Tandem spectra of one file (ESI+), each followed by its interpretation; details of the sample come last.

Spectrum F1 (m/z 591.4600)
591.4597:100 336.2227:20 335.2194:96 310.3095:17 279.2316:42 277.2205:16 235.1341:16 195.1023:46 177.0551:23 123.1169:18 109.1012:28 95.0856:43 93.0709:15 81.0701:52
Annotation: Ion formula probably C34H64NaO6+. (p = 0.59). It comes off at 6.3 min.
Assigned peaks: 81.0701: C6H9+ | 93.0709: C7H9+ | 95.0856: C7H11+ | 109.1012: C8H13+ | 123.1169: C9H15+ | 177.0551: C10H9O3+ | 195.1023: C11H15O3+ | 235.1341: C14H19O3+ | 279.2316: C18H31O2+ | 335.2194: C18H32NaO4+ | 591.4597: C34H64NaO6+ precursor

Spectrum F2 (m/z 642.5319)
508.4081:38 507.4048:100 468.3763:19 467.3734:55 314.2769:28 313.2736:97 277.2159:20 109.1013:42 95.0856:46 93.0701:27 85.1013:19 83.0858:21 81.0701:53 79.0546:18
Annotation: Ion formula probably C37H72NO7+. (p = 0.69). It comes off at 6.3 min.
Assigned peaks: 79.0546: C6H7+ | 81.0701: C6H9+ | 83.0858: C6H11+ | 85.1013: C6H13+ | 93.0701: C7H9+ | 95.0856: C7H11+ | 109.1013: C8H13+ | 277.2159: C18H29O2+ | 313.2736: C19H37O3+ | 467.3734: C28H51O5+

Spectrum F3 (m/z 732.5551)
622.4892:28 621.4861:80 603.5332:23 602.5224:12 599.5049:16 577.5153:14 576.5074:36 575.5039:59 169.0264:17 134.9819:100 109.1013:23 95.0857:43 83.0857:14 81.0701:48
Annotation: Ion formula probably C40H79NO8P+. (p = 0.76). It comes off at 6.3 min.
Assigned peaks: 81.0701: C6H9+ | 83.0857: C6H11+ | 95.0857: C7H11+ | 109.1013: C8H13+ | 169.0264: C4H10O5P+ | 575.5039: C37H67O4+ | 599.5049: C39H67O4+ | 603.5332: C39H71O4+ | 621.4861: C34H70O7P+

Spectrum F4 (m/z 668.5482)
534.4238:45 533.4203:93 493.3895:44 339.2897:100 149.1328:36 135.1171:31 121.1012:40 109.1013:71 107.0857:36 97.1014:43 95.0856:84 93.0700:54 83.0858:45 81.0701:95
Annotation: Ion formula probably C39H74NO7+. It comes off at 6.4 min.
Assigned peaks: 81.0701: C6H9+ | 83.0858: C6H11+ | 93.0700: C7H9+ | 95.0856: C7H11+ | 97.1014: C7H13+ | 107.0857: C8H11+ | 109.1013: C8H13+ | 121.1012: C9H13+ | 135.1171: C10H15+ | 149.1328: C11H17+ | 339.2897: C21H39O3+ | 493.3895: C30H53O5+

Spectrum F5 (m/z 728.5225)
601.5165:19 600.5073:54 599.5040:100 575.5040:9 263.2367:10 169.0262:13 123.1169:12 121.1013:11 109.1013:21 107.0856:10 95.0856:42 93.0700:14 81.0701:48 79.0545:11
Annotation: Ion formula probably C40H75NO8P+. (p = 0.79). It comes off at 6.4 min.
Assigned peaks: 79.0545: C6H7+ | 81.0701: C6H9+ | 93.0700: C7H9+ | 95.0856: C7H11+ | 107.0856: C8H11+ | 109.1013: C8H13+ | 121.1013: C9H13+ | 123.1169: C9H15+ | 169.0262: C4H10O5P+ | 263.2367: C18H31O+ | 575.5040: C37H67O4+ | 599.5040: C39H67O4+ | 601.5165: C39H69O4+

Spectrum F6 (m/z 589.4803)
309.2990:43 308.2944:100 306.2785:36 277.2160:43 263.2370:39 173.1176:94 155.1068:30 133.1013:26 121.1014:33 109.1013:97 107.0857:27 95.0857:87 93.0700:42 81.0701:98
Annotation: By mass alone: 173.1176 C9H17O3+, 133.1013 C10H13+, 121.1014 C9H13+, 109.1013 C8H13+, 107.0857 C8H11+, 95.0857 C7H11+, 93.0700 C7H9+, 81.0701 C6H9+. Tentative formulas, best first: C32H65N2O7+ (score 0.25, explains 95%). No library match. It comes off at 6.4 min.

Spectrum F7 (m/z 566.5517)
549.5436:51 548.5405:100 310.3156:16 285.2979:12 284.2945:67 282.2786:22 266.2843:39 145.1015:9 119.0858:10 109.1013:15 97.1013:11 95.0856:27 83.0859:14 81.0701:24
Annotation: Tentatively the lipid Cer 36:1;O2 (C36H71NO3, [M+H]+). (p = 0.55). It comes off at 6.4 min.
Assigned peaks: 81.0701: C6H9+ | 83.0859: C6H11+ | 95.0856: C7H11+ | 97.1013: C7H13+ | 109.1013: C8H13+ | 119.0858: C9H11+ | 145.1015: C11H13+ | 266.2843: C18H36N+ | 282.2786: C18H36NO+ | 284.2945: C18H38NO+ | 548.5405: C36H70NO2+ loss of H2O

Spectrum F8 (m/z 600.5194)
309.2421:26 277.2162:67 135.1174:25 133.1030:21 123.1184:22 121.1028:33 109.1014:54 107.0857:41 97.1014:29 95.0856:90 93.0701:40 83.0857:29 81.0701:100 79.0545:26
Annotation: Likely formula C35H66O6 ([M+NH4]+, ion C35H70NO6+). (p = 0.89). It comes off at 6.4 min.
Assigned peaks: 79.0545: C6H7+ | 81.0701: C6H9+ | 83.0857: C6H11+ | 93.0701: C7H9+ | 95.0856: C7H11+ | 97.1014: C7H13+ | 107.0857: C8H11+ | 109.1014: C8H13+ | 135.1174: C10H15+ | 277.2162: C18H29O2+ | 309.2421: C19H33O3+

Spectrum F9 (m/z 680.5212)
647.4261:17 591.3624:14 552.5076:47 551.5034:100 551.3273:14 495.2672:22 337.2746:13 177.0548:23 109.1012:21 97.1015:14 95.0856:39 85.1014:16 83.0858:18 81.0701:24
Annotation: [M+NH4]+ of C36H71O8P; a weak lead is CCCCCCCCCCCCCCCC(=O)OCC(COP(=O)(O)OC)OC(=O)CCCCCCCCCCCCCCC or something close to it. (p = 0.51). It comes off at 6.4 min.
Assigned peaks: 81.0701: C6H9+ | 83.0858: C6H11+ | 85.1014: C6H13+ | 95.0856: C7H11+ | 97.1015: C7H13+ | 109.1012: C8H13+ | 177.0548: C10H9O3+ | 337.2746: C21H37O3+ | 551.5034: C35H67O4+
Chance of each structure for C36H71O8P [M+NH4]+: CCCCCCCCCCCCCCCC(=O)OCC(COP(=O)(O)OC)OC(=O)CCCCCCCCCCCCCCC, p=0.51 | CCCCCCCCCCCCCCCCC(=O)OC(COC(=O)CCCCCCCCCCCCCC)COP(=O)(O)OC, p=0.03 | something else, p=0.46

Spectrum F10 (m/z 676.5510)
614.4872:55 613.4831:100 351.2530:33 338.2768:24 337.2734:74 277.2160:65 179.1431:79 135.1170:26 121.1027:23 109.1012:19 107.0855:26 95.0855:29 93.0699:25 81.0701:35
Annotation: Ion formula probably C41H74NO6+. It comes off at 6.4 min.
Assigned peaks: 81.0701: C6H9+ | 93.0699: C7H9+ | 95.0855: C7H11+ | 107.0855: C8H11+ | 109.1012: C8H13+ | 135.1170: C10H15+ | 179.1431: C12H19O+ | 277.2160: C18H29O2+ | 337.2734: C21H37O3+ | 351.2530: C21H35O4+ | 613.4831: C39H65O5+ loss of C2H9NO

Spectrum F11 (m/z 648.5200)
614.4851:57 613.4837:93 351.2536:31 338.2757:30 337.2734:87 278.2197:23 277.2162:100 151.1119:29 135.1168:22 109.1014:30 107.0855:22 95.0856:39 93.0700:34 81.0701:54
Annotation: Ion formula probably C39H70NO6+. It comes off at 6.4 min.
Assigned peaks: 81.0701: C6H9+ | 93.0700: C7H9+ | 95.0856: C7H11+ | 107.0855: C8H11+ | 109.1014: C8H13+ | 135.1168: C10H15+ | 151.1119: C10H15O+ | 277.2162: C18H29O2+ | 337.2734: C21H37O3+ | 351.2536: C21H35O4+ | 613.4837: C39H65O5+ loss of H2O + NH3

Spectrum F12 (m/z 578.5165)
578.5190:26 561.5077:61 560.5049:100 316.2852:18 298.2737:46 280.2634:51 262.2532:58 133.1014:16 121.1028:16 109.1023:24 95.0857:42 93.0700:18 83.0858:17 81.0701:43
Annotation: Likely formula C36H67NO4 ([M+H]+, ion C36H68NO4+). (p = 0.95). It comes off at 6.5 min.
Assigned peaks: 81.0701: C6H9+ | 83.0858: C6H11+ | 93.0700: C7H9+ | 95.0857: C7H11+ | 133.1014: C10H13+ | 262.2532: C18H32N+ | 280.2634: C18H34NO+ | 298.2737: C18H36NO2+ | 316.2852: C18H38NO3+ | 560.5049: C36H66NO3+ loss of H2O | 578.5190: C36H68NO4+ precursor

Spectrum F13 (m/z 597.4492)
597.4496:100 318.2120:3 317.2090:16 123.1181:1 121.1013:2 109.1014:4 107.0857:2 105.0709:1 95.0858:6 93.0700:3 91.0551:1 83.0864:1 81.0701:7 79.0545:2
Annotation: Ion formula probably C36H62NaO5+. (p = 0.56). It comes off at 6.5 min.
Assigned peaks: 79.0545: C6H7+ | 81.0701: C6H9+ | 83.0864: C6H11+ | 91.0551: C7H7+ | 93.0700: C7H9+ | 95.0858: C7H11+ | 105.0709: C8H9+ | 107.0857: C8H11+ | 109.1014: C8H13+ | 121.1013: C9H13+ | 317.2090: C18H30NaO3+ | 597.4496: C36H62NaO5+ precursor
Chance of each structure for C36H62O5 [M+Na]+: CCCCCC=CCC=CCCCCCCCC(=O)OOOC(=O)CCCCCCCC=CCC=CCCCCC, p=0.27 | something else, p=0.73

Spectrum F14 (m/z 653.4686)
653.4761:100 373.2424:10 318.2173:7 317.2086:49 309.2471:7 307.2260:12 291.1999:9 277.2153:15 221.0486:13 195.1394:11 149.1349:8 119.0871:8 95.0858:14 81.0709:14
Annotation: By mass alone: 95.0858 C7H11+. Formula: undetermined. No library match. It comes off at 6.5 min.

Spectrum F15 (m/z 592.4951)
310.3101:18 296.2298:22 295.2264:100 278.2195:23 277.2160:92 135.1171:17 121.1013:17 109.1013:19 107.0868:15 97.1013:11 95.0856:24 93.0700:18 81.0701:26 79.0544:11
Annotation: Likely formula C36H62O5 ([M+NH4]+, ion C36H66NO5+). (p = 0.84). It comes off at 6.5 min.
Assigned peaks: 79.0544: C6H7+ | 81.0701: C6H9+ | 93.0700: C7H9+ | 95.0856: C7H11+ | 97.1013: C7H13+ | 109.1013: C8H13+ | 121.1013: C9H13+ | 135.1171: C10H15+ | 277.2160: C18H29O2+ | 295.2264: C18H31O3+ | 310.3101: C20H40NO+

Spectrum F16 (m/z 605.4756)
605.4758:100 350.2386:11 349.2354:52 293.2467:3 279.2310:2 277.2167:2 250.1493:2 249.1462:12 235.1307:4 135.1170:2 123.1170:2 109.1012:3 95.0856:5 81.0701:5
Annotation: Likely formula C35H66O6 ([M+Na]+, ion C35H66NaO6+). (p = 0.85). It comes off at 6.5 min.
Assigned peaks: 81.0701: C6H9+ | 95.0856: C7H11+ | 109.1012: C8H13+ | 235.1307: C12H20NaO3+ | 249.1462: C13H22NaO3+ | 349.2354: C19H34NaO4+ | 605.4758: C35H66NaO6+ precursor

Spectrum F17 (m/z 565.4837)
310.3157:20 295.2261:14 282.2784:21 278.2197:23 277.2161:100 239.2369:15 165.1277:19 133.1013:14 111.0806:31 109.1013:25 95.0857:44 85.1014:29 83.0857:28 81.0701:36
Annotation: Tentative formulas, best first: C35H65O5+ (score 0.67, explains 85%). Under C35H65O5+: peaks explained: 295.2261 C18H31O3+, 277.2161 C18H29O2+, 239.2369 C16H31O+, 165.1277 C11H17O+, 133.1013 C10H13+, 111.0806 C7H11O+, 109.1013 C8H13+, 95.0857 C7H11+, 85.1014 C6H13+, 83.0857 C6H11+, 81.0701 C6H9+. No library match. It comes off at 6.5 min.

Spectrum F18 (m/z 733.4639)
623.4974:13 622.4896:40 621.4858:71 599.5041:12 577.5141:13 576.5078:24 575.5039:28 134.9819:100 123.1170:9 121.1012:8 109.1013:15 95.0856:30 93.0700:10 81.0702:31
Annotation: By mass alone: 123.1170 C9H15+, 121.1012 C9H13+, 109.1013 C8H13+, 95.0856 C7H11+, 93.0700 C7H9+, 81.0702 C6H9+. Formula: undetermined. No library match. It comes off at 6.5 min.

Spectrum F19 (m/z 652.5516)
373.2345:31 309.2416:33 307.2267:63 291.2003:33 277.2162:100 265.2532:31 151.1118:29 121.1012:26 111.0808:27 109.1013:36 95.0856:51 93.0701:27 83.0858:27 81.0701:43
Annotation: Likely formula C39H70O6 ([M+NH4]+, ion C39H74NO6+). (p = 0.76). It comes off at 6.5 min.
Assigned peaks: 81.0701: C6H9+ | 83.0858: C6H11+ | 93.0701: C7H9+ | 95.0856: C7H11+ | 109.1013: C8H13+ | 111.0808: C7H11O+ | 121.1012: C9H13+ | 151.1118: C10H15O+ | 265.2532: C18H33O+ | 277.2162: C18H29O2+ | 307.2267: C19H31O3+ | 309.2416: C19H33O3+

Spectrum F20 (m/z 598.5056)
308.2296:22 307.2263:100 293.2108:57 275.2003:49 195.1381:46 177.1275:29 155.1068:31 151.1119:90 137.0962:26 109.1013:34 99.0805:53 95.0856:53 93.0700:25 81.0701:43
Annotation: Tentative formulas, best first: C35H68NO6+ (score 0.84, explains 96%). The first would be C35H64O6 as [M+NH4]+. Under C35H68NO6+: fragments: 307.2263 C19H31O3+, 293.2108 C18H29O3+, 275.2003 C18H27O2+, 195.1381 C12H19O2+, 177.1275 C12H17O+, 155.1068 C9H15O2+, 151.1119 C10H15O+, 137.0962 C9H13O+, 109.1013 C8H13+, 99.0805 C6H11O+, 95.0856 C7H11+, 93.0700 C7H9+, 81.0701 C6H9+. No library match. It comes off at 6.6 min.

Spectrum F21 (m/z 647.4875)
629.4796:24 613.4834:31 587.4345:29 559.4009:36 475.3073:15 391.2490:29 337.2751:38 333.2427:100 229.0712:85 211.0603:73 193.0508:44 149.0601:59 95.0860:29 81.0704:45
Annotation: Ion formula probably C39H67O7+. (p = 0.66). It comes off at 6.6 min.
Assigned peaks: 81.0704: C6H9+ | 95.0860: C7H11+ | 149.0601: C9H9O2+ | 193.0508: C10H9O4+ | 211.0603: C10H11O5+ | 229.0712: C10H13O6+ | 333.2427: C21H33O3+ | 337.2751: C21H37O3+ | 391.2490: C23H35O5+ | 475.3073: C28H43O6+ | 559.4009: C34H55O6+ loss of C5H12O | 629.4796: C39H65O6+ loss of H2O
Chance of each structure: CCCCCCCCCCCCC(O)C1CCC(C(CC(O)CCCCCCCCCC(=O)CCC2=CC(C)OC2=O)OC(C)=O)O1 as [M+H-H2O]+, p=0.21 | CCCCCCCCCCCCC(OCOC)C1CCC(C(O)CC=CC#CCC(O)CCCCCCCC2=CC(C)OC2=O)O1 as [M+H]+, p=0.14 | something else, p=0.65

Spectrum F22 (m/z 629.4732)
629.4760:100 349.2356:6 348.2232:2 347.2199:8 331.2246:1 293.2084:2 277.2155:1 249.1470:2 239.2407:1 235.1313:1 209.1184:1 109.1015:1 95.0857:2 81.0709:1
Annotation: Ion formula probably C37H66NaO6+. (p = 0.65). It comes off at 6.6 min.
Assigned peaks: 81.0709: C6H9+ | 95.0857: C7H11+ | 109.1015: C8H13+ | 209.1184: C12H17O3+ | 235.1313: C12H20NaO3+ | 249.1470: C13H22NaO3+ | 293.2084: C16H30NaO3+ | 331.2246: C19H32NaO3+ | 347.2199: C19H32NaO4+ | 349.2356: C19H34NaO4+ | 629.4760: C37H66NaO6+ precursor

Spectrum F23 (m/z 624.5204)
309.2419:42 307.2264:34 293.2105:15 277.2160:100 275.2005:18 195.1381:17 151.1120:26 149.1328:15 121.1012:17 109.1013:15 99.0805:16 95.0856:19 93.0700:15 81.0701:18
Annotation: Ion formula probably C37H70NO6+. (p = 0.67). It comes off at 6.6 min.
Assigned peaks: 81.0701: C6H9+ | 93.0700: C7H9+ | 95.0856: C7H11+ | 99.0805: C6H11O+ | 109.1013: C8H13+ | 121.1012: C9H13+ | 149.1328: C11H17+ | 151.1120: C10H15O+ | 195.1381: C12H19O2+ | 275.2005: C18H27O2+ | 277.2160: C18H29O2+ | 293.2105: C18H29O3+ | 307.2264: C19H31O3+ | 309.2419: C19H33O3+
Chance of each structure for C37H66O6 [M+NH4]+: CCCCCCCCC=CCCCCCCCC(=O)OC(C=CC(O)CCCCC)C(=O)CCCCCCCC(=O)OC (in silico), p=0.10 | something else, p=0.90

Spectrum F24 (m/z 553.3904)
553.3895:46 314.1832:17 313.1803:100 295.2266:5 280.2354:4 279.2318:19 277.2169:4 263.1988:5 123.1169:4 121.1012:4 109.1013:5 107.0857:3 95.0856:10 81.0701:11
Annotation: Ion formula probably C30H58NaO5S+. This scan alone may not settle the call. (p = 0.69). It comes off at 6.6 min.
Assigned peaks: 81.0701: C6H9+ | 95.0856: C7H11+ | 109.1013: C8H13+ | 263.1988: C15H28NaO2+ | 279.2318: C18H31O2+ | 295.2266: C18H31O3+ | 313.1803: C15H30NaO3S+ | 553.3895: C30H58NaO5S+ precursor
Chance of each structure for C30H58O5S [M+Na]+: Didodecyl 3,3'-sulphinylbispropionate, CCCCCCCCCCCCOC(=O)CC[S+]([O-])CCC(=O)OCCCCCCCCCCCC, p=0.24 | something else, p=0.76

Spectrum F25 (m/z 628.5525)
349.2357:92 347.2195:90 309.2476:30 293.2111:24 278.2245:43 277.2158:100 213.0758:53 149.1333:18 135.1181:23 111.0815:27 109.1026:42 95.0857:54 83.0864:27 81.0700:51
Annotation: Ion formula probably C37H74NO6+. (p = 0.59). It comes off at 6.6 min.
Assigned peaks: 81.0700: C6H9+ | 83.0864: C6H11+ | 95.0857: C7H11+ | 111.0815: C7H11O+ | 149.1333: C11H17+ | 213.0758: C10H13O5+ | 277.2158: C18H29O2+ | 278.2245: C18H30O2+• | 293.2111: C18H29O3+

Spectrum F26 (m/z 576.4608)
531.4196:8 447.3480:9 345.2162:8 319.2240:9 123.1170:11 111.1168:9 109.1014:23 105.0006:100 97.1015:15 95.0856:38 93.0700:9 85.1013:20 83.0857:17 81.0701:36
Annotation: By mass alone: 123.1170 C9H15+, 111.1168 C8H15+, 109.1014 C8H13+, 97.1015 C7H13+, 95.0856 C7H11+, 93.0700 C7H9+, 85.1013 C6H13+, 83.0857 C6H11+, 81.0701 C6H9+. Formula: undetermined. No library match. It comes off at 6.6 min.

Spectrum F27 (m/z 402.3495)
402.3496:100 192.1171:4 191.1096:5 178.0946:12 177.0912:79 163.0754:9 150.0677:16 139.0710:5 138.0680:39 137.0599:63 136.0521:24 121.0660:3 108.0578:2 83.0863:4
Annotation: By mass alone: 83.0863 C6H11+. Tentative formulas, best first: C23H49NO2P+ (score 0.10, explains 73%). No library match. It comes off at 6.6 min.

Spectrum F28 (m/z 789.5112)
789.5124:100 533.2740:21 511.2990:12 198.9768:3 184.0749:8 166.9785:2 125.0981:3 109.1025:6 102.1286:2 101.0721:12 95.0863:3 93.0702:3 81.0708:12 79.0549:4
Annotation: By mass alone: 102.1286 C6H16N+, 95.0863 C7H11+, 93.0702 C7H9+, 81.0708 C6H9+, 79.0549 C6H7+. Formula: undetermined. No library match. It comes off at 6.6 min.

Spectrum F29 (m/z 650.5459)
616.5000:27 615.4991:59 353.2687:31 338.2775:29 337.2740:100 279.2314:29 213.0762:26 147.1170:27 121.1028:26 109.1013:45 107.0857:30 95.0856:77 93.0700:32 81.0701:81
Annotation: By mass alone: 147.1170 C11H15+, 109.1013 C8H13+, 107.0857 C8H11+, 95.0856 C7H11+, 93.0700 C7H9+, 81.0701 C6H9+. Formula: undetermined. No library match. It comes off at 6.6 min.

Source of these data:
Organism or sample type: Zea mays
Mass spectrometer: Q-Exactive
Preparation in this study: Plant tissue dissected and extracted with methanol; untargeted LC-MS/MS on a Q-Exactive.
Treatment: untreated control
Extract: methanol
Material: corn plant tissue
Title: Corn-Bacillus Interaction V
Tags: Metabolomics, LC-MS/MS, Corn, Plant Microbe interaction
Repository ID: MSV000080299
